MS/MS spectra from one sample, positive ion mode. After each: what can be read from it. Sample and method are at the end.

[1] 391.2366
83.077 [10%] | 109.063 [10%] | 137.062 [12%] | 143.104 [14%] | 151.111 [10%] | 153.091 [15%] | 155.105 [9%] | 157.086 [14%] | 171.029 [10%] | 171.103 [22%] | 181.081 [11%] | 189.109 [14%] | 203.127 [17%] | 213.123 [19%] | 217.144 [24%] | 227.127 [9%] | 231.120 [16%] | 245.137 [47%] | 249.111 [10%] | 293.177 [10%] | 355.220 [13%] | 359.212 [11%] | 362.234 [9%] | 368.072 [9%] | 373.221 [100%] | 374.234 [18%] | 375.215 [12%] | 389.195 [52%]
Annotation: Low-mass fragments fit 157.086 C8H13O3+, 153.091 C9H13O2+, 151.111 C10H15O+. tR 3.8 min.

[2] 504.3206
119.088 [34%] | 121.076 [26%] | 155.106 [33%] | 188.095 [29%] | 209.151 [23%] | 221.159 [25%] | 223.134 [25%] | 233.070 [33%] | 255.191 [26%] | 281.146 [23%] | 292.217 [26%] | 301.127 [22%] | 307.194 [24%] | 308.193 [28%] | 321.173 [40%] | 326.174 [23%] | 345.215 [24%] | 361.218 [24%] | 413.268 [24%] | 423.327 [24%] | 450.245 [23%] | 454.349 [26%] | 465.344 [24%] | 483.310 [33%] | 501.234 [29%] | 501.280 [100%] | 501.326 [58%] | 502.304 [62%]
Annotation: Low-mass fragments fit 155.106 C9H15O2+, 121.076 C7H9N2+. tR 4.6 min.

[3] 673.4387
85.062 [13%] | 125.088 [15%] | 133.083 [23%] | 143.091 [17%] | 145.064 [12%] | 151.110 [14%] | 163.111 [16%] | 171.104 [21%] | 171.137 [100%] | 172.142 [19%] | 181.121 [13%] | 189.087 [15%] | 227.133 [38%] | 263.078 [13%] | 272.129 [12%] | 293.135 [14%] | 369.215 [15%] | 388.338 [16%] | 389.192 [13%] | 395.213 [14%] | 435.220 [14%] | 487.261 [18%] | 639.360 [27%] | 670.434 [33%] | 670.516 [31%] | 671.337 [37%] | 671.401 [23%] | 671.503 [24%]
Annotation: Not annotated. tR 4.9 min.

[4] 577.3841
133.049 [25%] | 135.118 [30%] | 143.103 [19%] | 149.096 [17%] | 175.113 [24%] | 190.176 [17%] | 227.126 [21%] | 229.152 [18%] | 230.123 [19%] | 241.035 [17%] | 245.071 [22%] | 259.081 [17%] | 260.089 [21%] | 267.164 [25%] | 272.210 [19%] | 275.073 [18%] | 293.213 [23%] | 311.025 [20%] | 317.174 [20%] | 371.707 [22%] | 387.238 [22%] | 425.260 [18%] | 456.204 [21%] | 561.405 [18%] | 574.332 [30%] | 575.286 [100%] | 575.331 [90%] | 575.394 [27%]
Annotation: Low-mass fragments fit 149.096 C10H13O+, 133.049 C5H9O4+. tR 5.7 min.

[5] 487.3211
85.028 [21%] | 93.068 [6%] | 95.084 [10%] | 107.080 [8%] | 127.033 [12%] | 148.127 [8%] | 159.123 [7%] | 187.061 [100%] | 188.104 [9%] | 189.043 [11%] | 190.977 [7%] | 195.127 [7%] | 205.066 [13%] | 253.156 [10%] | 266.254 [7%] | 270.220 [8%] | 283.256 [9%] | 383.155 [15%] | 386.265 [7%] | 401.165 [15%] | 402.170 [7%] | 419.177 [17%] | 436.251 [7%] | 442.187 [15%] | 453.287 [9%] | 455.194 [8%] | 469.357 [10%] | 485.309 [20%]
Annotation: Low-mass fragments fit 159.123 C6H15N4O+, 107.080 C3H11N2O2+, 85.028 C4H5O2+. tR 5.7 min.

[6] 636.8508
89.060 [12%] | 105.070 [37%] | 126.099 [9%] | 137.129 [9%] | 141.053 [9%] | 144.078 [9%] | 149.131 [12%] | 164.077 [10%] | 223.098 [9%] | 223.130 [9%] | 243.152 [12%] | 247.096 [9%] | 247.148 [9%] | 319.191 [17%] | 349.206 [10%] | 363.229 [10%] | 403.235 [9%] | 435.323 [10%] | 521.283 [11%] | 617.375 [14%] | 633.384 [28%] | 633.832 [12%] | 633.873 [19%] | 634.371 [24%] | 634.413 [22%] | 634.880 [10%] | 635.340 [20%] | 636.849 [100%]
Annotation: Low-mass fragments fit 149.131 C11H17+, 105.070 C8H9+, 89.060 C4H9O2+. tR 6.0 min.
